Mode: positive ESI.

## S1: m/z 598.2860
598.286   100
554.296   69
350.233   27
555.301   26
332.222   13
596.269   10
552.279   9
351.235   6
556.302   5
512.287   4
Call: Best ion formula, uncertain: C29H44NO12+. Estimated probability 0.59. Observed at 187 s.
Peak formulas, by exact mass: 598.286 C29H44NO12+ (precursor) | 554.296 C28H44NO10+ | 552.279 C28H42NO10+ | 350.233 C20H32NO4+ | 332.222 C20H30NO3+

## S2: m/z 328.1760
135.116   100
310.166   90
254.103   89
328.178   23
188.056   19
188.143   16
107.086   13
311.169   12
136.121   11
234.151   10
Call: Likely formula C16H25NO6 ([M+H]+, ion C16H26NO6+). Estimated probability 0.86. Observed at 190 s.
Peak formulas, by exact mass: 328.178 C16H26NO6+ (precursor) | 310.166 C16H24NO5+ | 254.103 C12H16NO5+ | 188.143 C13H18N+ | 188.056 C7H10NO5+ | 135.116 C10H15+ | 107.086 C8H11+

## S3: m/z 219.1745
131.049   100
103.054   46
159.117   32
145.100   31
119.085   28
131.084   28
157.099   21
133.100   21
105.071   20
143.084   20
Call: Composition C15H23O+; not identified further. Observed at 194 s.

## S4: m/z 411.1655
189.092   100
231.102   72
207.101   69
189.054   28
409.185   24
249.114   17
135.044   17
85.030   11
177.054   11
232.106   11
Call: Likely formula C20H26O9 ([M+H]+, ion C20H27O9+). Estimated probability 0.82. Observed at 198 s.
Structure candidates for C20H26O9 [M+H]+, most likely first: CC(COC1OC(CO)C(O)C(O)C1O)C1Cc2c(ccc3c2OC(=O)CC3)O1: 0.17 | CC(C)(OC1OC(CO)C(O)C(O)C1O)C1Cc2c(ccc3c2OC(=O)CC3)O1 (in silico): 0.09 | not listed: 0.74
Peak formulas, by exact mass: 231.102 C14H15O3+ | 207.101 C12H15O3+ | 189.092 C12H13O2+ | 189.054 C11H9O3+ | 177.054 C10H9O3+ | 135.044 C8H7O2+

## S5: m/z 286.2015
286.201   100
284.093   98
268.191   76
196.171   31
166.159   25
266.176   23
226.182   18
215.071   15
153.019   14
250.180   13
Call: Composition C15H28NO4+; not identified further. A better scan would help confirm this. Observed at 200 s.

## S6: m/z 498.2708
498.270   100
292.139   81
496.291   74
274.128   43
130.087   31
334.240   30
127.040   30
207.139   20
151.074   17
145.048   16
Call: Fragments with one fitting formula: 130.087 C6H12NO2+. Formula: undetermined. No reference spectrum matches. Observed at 204 s.

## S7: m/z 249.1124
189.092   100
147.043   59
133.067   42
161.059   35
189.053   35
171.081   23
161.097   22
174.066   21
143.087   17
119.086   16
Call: Composition C14H17O4+; not identified further. A better scan would help confirm this. Estimated probability 0.96. Observed at 211 s.
Peak formulas, by exact mass: 189.092 C12H13O2+ | 171.081 C12H11O+ | 161.097 C11H13O+ | 161.059 C10H9O2+ | 147.043 C9H7O2+ | 119.086 C9H11+

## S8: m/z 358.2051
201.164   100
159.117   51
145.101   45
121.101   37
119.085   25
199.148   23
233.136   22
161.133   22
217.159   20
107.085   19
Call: Best ion formula, uncertain: C18H32NO4S+. Estimated probability 0.78. Observed at 212 s.
Peak formulas, by exact mass: 233.136 C15H21S+ | 217.159 C15H21O+ | 201.164 C15H21+ | 199.148 C15H19+ | 161.133 C12H17+ | 159.117 C12H15+ | 145.101 C11H13+ | 121.101 C9H13+ | 119.085 C9H11+ | 107.085 C8H11+

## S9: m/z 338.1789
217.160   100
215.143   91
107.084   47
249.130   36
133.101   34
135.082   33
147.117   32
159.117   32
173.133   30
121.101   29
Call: Composition C18H28NO3S+; not identified further. Estimated probability 0.98. Observed at 219 s.
Peak formulas, by exact mass: 249.130 C15H21OS+ | 215.143 C15H19O+ | 173.133 C13H17+ | 159.117 C12H15+ | 147.117 C11H15+ | 133.101 C10H13+ | 121.101 C9H13+

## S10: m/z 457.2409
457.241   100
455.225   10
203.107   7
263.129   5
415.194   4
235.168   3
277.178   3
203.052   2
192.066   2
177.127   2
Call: Likely formula C21H38O9 ([M+Na]+, ion C21H38NaO9+). A better scan would help confirm this. Estimated probability 0.84. Observed at 221 s.
Peak formulas, by exact mass: 457.241 C21H38NaO9+ (precursor) | 415.194 C18H32NaO9+ | 277.178 C15H26NaO3+ | 235.168 C15H23O2+ | 203.107 C13H15O2+ | 203.052 C6H12NaO6+ | 177.127 C12H17O+

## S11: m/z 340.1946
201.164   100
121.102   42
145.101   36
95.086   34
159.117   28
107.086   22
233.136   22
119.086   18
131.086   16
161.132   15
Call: Likely formula C18H29NO3S ([M+H]+, ion C18H30NO3S+). Estimated probability 0.87. Observed at 231 s.
Peak formulas, by exact mass: 233.136 C15H21S+ | 201.164 C15H21+ | 161.132 C12H17+ | 159.117 C12H15+ | 145.101 C11H13+ | 131.086 C10H11+ | 121.102 C9H13+ | 119.086 C9H11+ | 107.086 C8H11+ | 95.086 C7H11+

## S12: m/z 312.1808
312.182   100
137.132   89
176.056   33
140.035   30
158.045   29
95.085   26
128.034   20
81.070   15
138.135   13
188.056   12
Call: Likely formula C16H25NO5 ([M+H]+, ion C16H26NO5+). Estimated probability 0.72. Observed at 234 s.
Peak formulas, by exact mass: 312.182 C16H26NO5+ (precursor) | 188.056 C7H10NO5+ | 176.056 C6H10NO5+ | 158.045 C6H8NO4+ | 140.035 C6H6NO3+ | 137.132 C10H17+ | 128.034 C5H6NO3+ | 95.085 C7H11+ | 81.070 C6H9+

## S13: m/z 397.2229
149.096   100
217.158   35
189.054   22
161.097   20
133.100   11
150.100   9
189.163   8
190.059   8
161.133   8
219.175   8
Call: Best ion formula, uncertain: C21H33O7+. Estimated probability 0.53. Observed at 235 s.
Peak formulas, by exact mass: 217.158 C15H21O+ | 189.163 C14H21+ | 189.054 C11H9O3+ | 161.133 C12H17+ | 161.097 C11H13O+ | 149.096 C10H13O+

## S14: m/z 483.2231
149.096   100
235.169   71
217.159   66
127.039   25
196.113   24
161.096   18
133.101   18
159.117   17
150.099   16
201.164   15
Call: Likely formula C24H34O10 ([M+H]+, ion C24H35O10+). Estimated probability 0.80. Observed at 251 s.
Peak formulas, by exact mass: 235.169 C15H23O2+ | 217.159 C15H21O+ | 201.164 C15H21+ | 161.096 C11H13O+ | 159.117 C12H15+ | 149.096 C10H13O+ | 133.101 C10H13+ | 127.039 C6H7O3+

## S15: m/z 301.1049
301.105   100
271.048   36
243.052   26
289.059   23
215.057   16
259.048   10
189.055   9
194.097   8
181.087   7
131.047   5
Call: Likely metal adduct ion. Estimated probability 0.58. Observed at 261 s.

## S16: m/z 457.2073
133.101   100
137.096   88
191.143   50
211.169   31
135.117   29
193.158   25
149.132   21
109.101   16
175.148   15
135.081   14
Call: Best ion formula, uncertain: C22H33O10+. Estimated probability 0.66. Observed at 261 s.
Structure candidates for C22H32O10 [M+H]+, most likely first: CC1=CC(=O)CC(C)(C)C1C=CC(C)OC1OC(COC(=O)CC(=O)O)C(O)C(O)C1O (in silico): 0.18 | not listed: 0.82
Peak formulas, by exact mass: 211.169 C13H23O2+ | 193.158 C13H21O+ | 191.143 C13H19O+ | 175.148 C13H19+ | 149.132 C11H17+ | 137.096 C9H13O+ | 135.117 C10H15+ | 135.081 C9H11O+ | 133.101 C10H13+ | 109.101 C8H13+

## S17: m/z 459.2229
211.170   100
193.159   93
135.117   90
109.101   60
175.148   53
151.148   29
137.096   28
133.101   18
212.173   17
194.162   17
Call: Tentatively CC1=CC(=O)CC(C)(C)C1CCC(C)OC1OC(COC(=O)CC(=O)O)C(O)C(O)C1O or a related isomer (C22H34O10, [M+H]+). Estimated probability 0.68. Observed at 263 s.
Structure candidates for C22H34O10 [M+H]+, most likely first: CC1=CC(=O)CC(C)(C)C1CCC(C)OC1OC(COC(=O)CC(=O)O)C(O)C(O)C1O: 0.68 | not listed: 0.32
Peak formulas, by exact mass: 211.170 C13H23O2+ | 193.159 C13H21O+ | 175.148 C13H19+ | 151.148 C11H19+ | 137.096 C9H13O+ | 135.117 C10H15+ | 133.101 C10H13+ | 109.101 C8H13+

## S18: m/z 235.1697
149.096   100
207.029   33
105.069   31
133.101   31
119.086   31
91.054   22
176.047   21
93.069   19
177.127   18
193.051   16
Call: Likely formula C15H22O2 ([M+H]+, ion C15H23O2+). Estimated probability 0.73. Observed at 269 s.
Peak formulas, by exact mass: 177.127 C12H17O+ | 149.096 C10H13O+ | 133.101 C10H13+ | 119.086 C9H11+ | 105.069 C8H9+ | 93.069 C7H9+ | 91.054 C7H7+

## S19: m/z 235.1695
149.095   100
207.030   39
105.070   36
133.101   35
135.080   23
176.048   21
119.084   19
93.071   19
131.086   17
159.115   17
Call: Fragments with one fitting formula: 135.080 C9H11O+, 133.101 C10H13+, 105.070 C8H9+. Formula: undetermined. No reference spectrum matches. Observed at 270 s.

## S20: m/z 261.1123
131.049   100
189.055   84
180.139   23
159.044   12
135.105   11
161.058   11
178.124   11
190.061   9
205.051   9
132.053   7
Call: Likely formula C15H16O4 ([M+H]+, ion C15H17O4+). Estimated probability 0.82. Observed at 274 s.
Peak formulas, by exact mass: 189.055 C11H9O3+ | 159.044 C10H7O2+ | 131.049 C9H7O+

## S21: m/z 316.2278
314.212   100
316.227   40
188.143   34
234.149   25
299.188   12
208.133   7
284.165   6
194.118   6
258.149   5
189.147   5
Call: Likely formula C20H29NO2 ([M+H]+, ion C20H30NO2+). Observed at 278 s.

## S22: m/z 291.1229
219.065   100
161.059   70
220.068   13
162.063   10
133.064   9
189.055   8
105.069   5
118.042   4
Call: Likely formula C16H18O5 ([M+H]+, ion C16H19O5+). Class: Coumarins and derivatives. Estimated probability 0.84. Observed at 282 s.
Structure candidates, most likely first: Isosibiricin, COc1cc(OC)c2ccc(=O)oc2c1CC(=O)C(C)C as [M+H]+: 0.10 | Sibiricin, COc1cc(OC)c2ccc(=O)oc2c1CC1OC1(C)C as [M+H]+: 0.04 | Isomexoticin, COc1cc(OC)c2ccc(=O)oc2c1CC(O)C(C)(C)O as [M+H-H2O]+: 0.03 | not listed: 0.83
Peak formulas, by exact mass: 219.065 C12H11O4+ | 189.055 C11H9O3+ | 161.059 C10H9O2+ | 133.064 C9H9O+ | 105.069 C8H9+

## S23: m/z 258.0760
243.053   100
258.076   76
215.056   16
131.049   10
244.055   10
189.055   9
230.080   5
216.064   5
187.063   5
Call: Likely formula C14H11NO4 ([M+H]+, ion C14H12NO4+). Estimated probability 0.90. Observed at 285 s.
Peak formulas, by exact mass: 258.076 C14H12NO4+ (precursor) | 243.053 C13H9NO4+• | 189.055 C11H9O3+ | 131.049 C9H7O+

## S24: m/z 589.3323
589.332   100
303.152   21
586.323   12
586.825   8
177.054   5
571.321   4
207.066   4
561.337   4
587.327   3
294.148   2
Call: Best ion formula, uncertain: C27H46N6NaO7+. Estimated probability 0.57. Observed at 285 s.
Peak formulas, by exact mass: 571.321 C27H44N6NaO6+ | 561.337 C26H46N6NaO6+ | 303.152 C11H24N2NaO6+ | 294.148 C19H20NO2+ | 177.054 C10H9O3+

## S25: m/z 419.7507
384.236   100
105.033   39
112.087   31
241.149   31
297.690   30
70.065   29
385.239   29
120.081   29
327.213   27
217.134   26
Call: Fragments with one fitting formula: 120.081 C8H10N+, 112.087 C5H10N3+, 70.065 C4H8N+. Often a marker: 120.081 (phenylalanine immonium), 70.065 (proline immonium); isomers are possible. Formula: undetermined. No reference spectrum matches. Observed at 288 s.

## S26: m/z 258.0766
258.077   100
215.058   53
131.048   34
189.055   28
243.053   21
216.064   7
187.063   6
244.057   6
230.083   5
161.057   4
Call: Likely formula C14H11NO4 ([M+H]+, ion C14H12NO4+). A better scan would help confirm this. Estimated probability 0.85. Observed at 292 s.
Peak formulas, by exact mass: 258.077 C14H12NO4+ (precursor) | 243.053 C13H9NO4+• | 215.058 C12H9NO3+• | 189.055 C11H9O3+ | 187.063 C11H9NO2+•

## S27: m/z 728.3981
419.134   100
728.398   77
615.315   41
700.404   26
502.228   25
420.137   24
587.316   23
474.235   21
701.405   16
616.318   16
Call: Likely formula C36H53N7O9 ([M+H]+, ion C36H54N7O9+). Estimated probability 0.77. Observed at 292 s.
Structure candidates for C36H53N7O9 [M+H]+, most likely first: CC(C)CC1NC(=O)C(Cc2ccc(O)cc2)NC(=O)CNC(=O)C(CO)NC(=O)C2CCCN2C(=O)C2CCCN2C(=O)C(CC(C)C)NC1=O: 0.20 | Citrusin III, CC(C)CC1NC(=O)C2CCCN2C(=O)C(CO)NC(=O)CNC(=O)C(Cc2ccc(O)cc2)NC(=O)C2CCCN2C(=O)C(CC(C)C)NC1=O: 0.05 | not listed: 0.75
Peak formulas, by exact mass: 728.398 C36H54N7O9+ (precursor) | 700.404 C35H54N7O8+ | 587.316 C29H43N6O7+ | 502.228 C24H32N5O7+ | 474.235 C23H32N5O6+ | 419.134 C21H23O9+

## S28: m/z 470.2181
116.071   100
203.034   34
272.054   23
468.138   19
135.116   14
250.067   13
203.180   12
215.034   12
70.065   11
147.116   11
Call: Best ion formula, uncertain: C26H32NO7+. Estimated probability 0.74. Observed at 301 s.
Peak formulas, by exact mass: 272.054 C14H10NO5+ | 215.034 C12H7O4+ | 203.180 C15H23+ | 203.034 C11H7O4+ | 147.116 C11H15+ | 135.116 C10H15+ | 116.071 C5H10NO2+ | 70.065 C4H8N+

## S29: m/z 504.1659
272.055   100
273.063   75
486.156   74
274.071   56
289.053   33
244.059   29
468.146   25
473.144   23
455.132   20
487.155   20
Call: Best ion formula, uncertain: C28H26NO8+. A better scan would help confirm this. Estimated probability 0.70. Observed at 309 s.
Peak formulas, by exact mass: 486.156 C28H24NO7+ | 468.146 C28H22NO6+ | 274.071 C14H12NO5+ | 273.063 C14H11NO5+• | 272.055 C14H10NO5+ | 244.059 C13H10NO4+

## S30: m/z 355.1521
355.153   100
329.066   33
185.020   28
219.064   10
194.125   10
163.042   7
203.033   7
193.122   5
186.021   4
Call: Composition C19H24NaO5+; not identified further. Observed at 314 s.

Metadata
Source given for the study: food metagenome
Mass spectrometer: maXis
Preparation in this study: Standard ethanol extraction; C18 reversed-phase UHPLC; Bruker maXis Impact QTOF, positive polarity data-dependent LC-MS/MS.
Extract: ethanol
Method: dilution 1x
Data set: GFOP - Food - Plate16 fruit/veg
Keywords: Global FoodOmics, GFOP, food, fruit, vegetable, metabolome
Repository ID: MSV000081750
